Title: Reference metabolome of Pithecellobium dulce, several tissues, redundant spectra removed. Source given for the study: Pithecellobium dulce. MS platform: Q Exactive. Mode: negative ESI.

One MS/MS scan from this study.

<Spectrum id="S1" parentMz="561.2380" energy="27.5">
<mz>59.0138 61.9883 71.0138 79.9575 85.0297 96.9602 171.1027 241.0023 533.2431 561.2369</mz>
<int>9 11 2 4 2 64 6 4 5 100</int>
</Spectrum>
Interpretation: Formula candidates: C27H37N4O7S- (score 0.18, explains 100%). Fragments with one fitting formula: 171.1027 C9H15O3-, 59.0138 C2H3O2-.
